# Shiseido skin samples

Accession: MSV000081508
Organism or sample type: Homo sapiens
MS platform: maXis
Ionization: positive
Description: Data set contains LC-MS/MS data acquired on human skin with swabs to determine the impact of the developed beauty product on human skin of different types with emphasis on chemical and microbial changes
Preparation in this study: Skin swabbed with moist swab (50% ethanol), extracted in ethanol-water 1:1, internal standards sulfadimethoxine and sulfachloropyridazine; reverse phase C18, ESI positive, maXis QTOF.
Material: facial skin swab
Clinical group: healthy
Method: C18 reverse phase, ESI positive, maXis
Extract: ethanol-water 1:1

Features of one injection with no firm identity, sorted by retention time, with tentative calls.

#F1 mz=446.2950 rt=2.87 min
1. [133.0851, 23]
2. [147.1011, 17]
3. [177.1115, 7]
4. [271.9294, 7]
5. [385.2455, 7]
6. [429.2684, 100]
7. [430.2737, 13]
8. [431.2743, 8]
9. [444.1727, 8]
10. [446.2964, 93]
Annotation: Neutral losses: NH3 to 429.2684. C19H44NO10+; most likely C19H40O10 as [M+NH4]+. No structure assigned. This scan alone may not settle the call.
Ranked candidates for C19H40O10 [M+NH4]+: nonaethylene glycol monomethyl ether, COCCOCCOCCOCCOCCOCCOCCOCCOCCO 42% | other 58%

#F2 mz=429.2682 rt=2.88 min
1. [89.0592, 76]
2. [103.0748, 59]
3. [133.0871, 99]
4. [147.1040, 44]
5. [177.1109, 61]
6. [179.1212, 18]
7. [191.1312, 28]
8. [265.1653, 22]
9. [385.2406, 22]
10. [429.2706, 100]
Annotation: Ion formula probably C19H41O10+.

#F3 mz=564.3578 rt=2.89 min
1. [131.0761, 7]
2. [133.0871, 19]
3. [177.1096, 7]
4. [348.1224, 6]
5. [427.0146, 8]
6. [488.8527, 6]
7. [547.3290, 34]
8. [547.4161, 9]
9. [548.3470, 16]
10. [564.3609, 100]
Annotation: Neutral losses: NH3 to 547.3290. Composition C24H54NO13+; not identified further. This scan alone may not settle the call.

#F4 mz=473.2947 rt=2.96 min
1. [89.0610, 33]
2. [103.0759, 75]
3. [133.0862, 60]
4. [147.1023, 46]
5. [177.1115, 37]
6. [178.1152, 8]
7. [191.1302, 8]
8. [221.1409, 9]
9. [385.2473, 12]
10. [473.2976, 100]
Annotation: C21H45O11+; most likely C21H44O11 as [M+H]+. No structure assigned.
Ranked candidates for C21H44O11 [M+H]+: COCCOCCOCCOCCOCCOCCOCCOCCOCCOCCO 48% | CC(CO)OCCOCCOCCOCCOCCOCCOCCOCCOCCO (in silico) 3% | other 49%

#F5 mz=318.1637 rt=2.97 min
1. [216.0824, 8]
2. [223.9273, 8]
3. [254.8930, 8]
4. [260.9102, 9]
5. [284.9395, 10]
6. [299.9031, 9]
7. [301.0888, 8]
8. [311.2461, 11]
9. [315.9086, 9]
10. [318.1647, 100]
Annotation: Ion formula probably C16H25NNaO4+. This ion alone may not settle the call.

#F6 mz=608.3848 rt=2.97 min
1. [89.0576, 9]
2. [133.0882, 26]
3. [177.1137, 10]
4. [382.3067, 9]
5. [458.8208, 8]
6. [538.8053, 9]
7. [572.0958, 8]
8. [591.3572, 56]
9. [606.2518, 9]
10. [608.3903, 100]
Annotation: Neutral losses: NH3 to 591.3572. Ion formula probably C26H58NO14+.

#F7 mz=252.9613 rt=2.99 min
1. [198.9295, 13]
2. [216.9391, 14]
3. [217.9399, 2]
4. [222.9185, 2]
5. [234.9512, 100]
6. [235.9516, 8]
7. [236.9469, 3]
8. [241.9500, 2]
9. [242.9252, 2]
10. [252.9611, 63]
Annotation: Likely inorganic or metal-containing ion.

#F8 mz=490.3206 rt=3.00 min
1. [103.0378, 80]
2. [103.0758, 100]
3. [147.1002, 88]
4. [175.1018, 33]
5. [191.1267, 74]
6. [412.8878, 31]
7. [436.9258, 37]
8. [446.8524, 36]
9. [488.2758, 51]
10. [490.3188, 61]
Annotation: Ion formula probably C21H48NO11+.

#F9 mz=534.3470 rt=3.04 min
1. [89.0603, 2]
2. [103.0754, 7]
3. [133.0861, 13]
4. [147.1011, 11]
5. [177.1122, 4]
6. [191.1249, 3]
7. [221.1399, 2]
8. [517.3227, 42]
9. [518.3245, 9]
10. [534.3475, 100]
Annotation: Neutral losses: NH3 to 517.3227. Tentatively COCCOCCOCCOCCOCCOCCOCCOCCOCCOCCOCCO (C23H48O12, [M+NH4]+). Likely class: Organooxygen compounds.
Ranked candidates for C23H48O12 [M+NH4]+: COCCOCCOCCOCCOCCOCCOCCOCCOCCOCCOCCO 52% | other 48%

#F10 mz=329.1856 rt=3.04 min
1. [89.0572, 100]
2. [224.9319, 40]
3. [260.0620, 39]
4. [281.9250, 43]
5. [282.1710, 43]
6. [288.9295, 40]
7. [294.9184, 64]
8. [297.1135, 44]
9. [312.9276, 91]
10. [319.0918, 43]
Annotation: Ion formula probably C19H25N2O3+. This scan alone may not settle the call. Some main peaks are unassigned, so the spectrum may be mixed.

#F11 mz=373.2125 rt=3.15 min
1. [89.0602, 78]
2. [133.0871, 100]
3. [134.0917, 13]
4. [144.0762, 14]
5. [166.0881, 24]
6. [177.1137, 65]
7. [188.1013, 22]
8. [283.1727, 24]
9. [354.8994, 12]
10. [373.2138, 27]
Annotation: Probably not a sample metabolite as such: magnesium adduct ion, MgC11H33N4O8+.

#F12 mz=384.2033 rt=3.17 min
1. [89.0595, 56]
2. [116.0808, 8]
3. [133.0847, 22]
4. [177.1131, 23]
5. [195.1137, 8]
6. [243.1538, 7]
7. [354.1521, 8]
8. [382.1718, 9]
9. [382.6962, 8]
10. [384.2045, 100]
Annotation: By mass alone: 89.0595 C4H9O2+. Commonly read as 89.0595 (polyethylene glycol unit), though other structures fit. No formula scored well. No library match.

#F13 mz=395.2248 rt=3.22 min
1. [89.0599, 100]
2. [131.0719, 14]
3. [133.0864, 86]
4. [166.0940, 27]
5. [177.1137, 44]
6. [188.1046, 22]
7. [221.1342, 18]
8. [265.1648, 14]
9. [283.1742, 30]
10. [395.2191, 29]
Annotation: By mass alone: 89.0599 C4H9O2+. Commonly read as 89.0599 (polyethylene glycol unit), though other structures fit. No formula scored well. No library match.

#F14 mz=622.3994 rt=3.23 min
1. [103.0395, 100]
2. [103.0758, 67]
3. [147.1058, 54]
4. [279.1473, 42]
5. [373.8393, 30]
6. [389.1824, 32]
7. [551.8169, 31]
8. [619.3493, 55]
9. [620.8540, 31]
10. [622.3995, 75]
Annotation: Ion formula probably C27H60NO14+. This scan alone may not settle the call.

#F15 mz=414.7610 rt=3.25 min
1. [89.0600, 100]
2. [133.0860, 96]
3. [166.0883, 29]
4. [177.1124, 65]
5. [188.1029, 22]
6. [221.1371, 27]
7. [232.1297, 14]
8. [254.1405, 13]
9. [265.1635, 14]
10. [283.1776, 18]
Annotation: By mass alone: 89.0600 C4H9O2+. Commonly read as 89.0600 (polyethylene glycol unit), though other structures fit. No formula scored well. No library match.

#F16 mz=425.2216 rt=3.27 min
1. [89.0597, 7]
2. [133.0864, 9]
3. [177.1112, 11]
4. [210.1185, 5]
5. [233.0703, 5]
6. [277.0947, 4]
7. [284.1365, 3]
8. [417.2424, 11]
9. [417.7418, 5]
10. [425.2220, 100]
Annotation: By mass alone: 89.0597 C4H9O2+. Commonly read as 89.0597 (polyethylene glycol unit), though other structures fit. No formula scored well. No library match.

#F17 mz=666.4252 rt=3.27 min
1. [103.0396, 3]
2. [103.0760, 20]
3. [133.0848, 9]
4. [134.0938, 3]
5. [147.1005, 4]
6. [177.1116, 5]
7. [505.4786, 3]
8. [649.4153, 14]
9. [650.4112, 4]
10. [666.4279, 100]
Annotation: Tentatively COCCOCCOCCOCCOCCOCCOCCOCCOCCOCCOCCOCCOCCOCCO (C29H60O15, [M+NH4]+).

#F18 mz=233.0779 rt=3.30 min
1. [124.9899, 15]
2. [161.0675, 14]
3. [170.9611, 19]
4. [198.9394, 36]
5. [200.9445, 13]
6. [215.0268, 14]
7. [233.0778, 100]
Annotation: Ion formula probably C11H14NaO4+. This ion alone may not settle the call.

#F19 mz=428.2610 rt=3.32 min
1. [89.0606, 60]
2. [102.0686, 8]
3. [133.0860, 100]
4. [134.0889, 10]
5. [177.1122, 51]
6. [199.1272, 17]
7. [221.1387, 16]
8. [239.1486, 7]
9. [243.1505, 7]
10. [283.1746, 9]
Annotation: By mass alone: 89.0606 C4H9O2+. Commonly read as 89.0606 (polyethylene glycol unit), though other structures fit. No formula scored well. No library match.

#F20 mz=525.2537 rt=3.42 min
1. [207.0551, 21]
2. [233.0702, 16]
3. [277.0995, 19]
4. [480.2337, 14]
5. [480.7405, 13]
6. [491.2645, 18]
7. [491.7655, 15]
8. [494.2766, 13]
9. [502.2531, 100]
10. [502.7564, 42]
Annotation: Neutral losses: H2S to 491.2645, CH3NO to 480.2337. No formula scored well. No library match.

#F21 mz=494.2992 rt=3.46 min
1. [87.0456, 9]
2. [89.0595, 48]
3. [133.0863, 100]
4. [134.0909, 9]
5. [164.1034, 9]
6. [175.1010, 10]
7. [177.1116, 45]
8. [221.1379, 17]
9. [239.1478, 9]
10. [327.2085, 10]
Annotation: By mass alone: 89.0595 C4H9O2+, 87.0456 C4H7O2+. Commonly read as 89.0595 (polyethylene glycol unit), though other structures fit. No formula scored well. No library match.

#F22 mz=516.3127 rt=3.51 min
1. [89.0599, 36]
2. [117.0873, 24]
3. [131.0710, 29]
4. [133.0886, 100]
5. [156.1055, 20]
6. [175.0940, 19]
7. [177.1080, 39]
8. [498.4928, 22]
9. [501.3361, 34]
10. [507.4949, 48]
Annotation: By mass alone: 89.0599 C4H9O2+. Commonly read as 89.0599 (polyethylene glycol unit), though other structures fit. No formula scored well. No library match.

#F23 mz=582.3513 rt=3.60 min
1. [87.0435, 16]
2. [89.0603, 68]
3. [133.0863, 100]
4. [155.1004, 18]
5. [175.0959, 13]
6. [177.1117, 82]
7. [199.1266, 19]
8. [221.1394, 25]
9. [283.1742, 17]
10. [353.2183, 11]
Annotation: By mass alone: 89.0603 C4H9O2+, 87.0435 C4H7O2+. Commonly read as 89.0603 (polyethylene glycol unit), though other structures fit. No formula scored well. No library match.

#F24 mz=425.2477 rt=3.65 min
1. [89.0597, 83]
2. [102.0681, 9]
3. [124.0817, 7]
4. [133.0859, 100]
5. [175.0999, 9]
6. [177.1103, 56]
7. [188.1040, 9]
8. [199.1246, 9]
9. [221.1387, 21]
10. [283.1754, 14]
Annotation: By mass alone: 89.0597 C4H9O2+. Commonly read as 89.0597 (polyethylene glycol unit), though other structures fit. No formula scored well. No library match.

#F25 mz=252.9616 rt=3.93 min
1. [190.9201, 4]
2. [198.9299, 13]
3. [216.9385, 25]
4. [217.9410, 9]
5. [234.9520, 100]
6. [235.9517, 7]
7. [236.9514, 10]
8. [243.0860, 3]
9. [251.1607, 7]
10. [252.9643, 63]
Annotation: Likely inorganic or metal-containing ion.

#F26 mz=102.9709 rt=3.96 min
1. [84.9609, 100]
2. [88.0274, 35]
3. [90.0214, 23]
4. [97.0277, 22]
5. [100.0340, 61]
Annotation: Likely inorganic or metal-containing ion. This scan alone may not settle the call.

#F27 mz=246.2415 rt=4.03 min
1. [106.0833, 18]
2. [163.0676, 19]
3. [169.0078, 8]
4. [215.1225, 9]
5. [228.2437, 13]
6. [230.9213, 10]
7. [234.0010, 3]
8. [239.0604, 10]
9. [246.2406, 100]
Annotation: Ion formula probably C14H32NO2+. This scan alone may not settle the call.

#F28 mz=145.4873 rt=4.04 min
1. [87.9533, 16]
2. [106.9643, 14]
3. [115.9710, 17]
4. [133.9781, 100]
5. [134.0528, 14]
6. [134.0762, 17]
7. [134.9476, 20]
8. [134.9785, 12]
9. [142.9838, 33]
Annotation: Likely inorganic or metal-containing ion.

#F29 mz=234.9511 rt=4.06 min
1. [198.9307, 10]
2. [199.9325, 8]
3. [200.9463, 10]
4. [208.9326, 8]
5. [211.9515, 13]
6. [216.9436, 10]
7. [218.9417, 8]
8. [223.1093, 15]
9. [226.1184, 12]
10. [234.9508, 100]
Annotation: Likely inorganic or metal-containing ion. This scan alone may not settle the call.

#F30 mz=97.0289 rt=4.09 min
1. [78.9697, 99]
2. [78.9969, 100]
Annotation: Ion formula probably C5H5O2+. This scan alone may not settle the call.

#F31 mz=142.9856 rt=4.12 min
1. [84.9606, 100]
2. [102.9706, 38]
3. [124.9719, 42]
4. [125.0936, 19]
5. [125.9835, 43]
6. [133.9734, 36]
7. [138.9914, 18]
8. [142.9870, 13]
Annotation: Likely inorganic or metal-containing ion.

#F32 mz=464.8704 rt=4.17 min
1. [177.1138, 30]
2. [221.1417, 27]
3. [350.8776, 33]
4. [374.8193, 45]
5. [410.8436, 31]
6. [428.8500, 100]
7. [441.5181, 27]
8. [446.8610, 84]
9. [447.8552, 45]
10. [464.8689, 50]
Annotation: Neutral losses: H2O to 446.8610, 2 H2O to 428.8500. No formula scored well. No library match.

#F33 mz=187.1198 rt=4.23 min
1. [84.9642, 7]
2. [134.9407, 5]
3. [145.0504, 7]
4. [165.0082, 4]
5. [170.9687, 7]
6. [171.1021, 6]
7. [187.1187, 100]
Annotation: Composition C10H16N2Na+; not identified further. This ion alone may not settle the call.

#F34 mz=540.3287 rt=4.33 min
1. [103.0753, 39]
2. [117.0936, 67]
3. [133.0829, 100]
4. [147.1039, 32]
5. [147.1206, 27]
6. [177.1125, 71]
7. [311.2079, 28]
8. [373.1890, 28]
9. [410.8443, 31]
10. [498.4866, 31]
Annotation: No formula scored well. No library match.
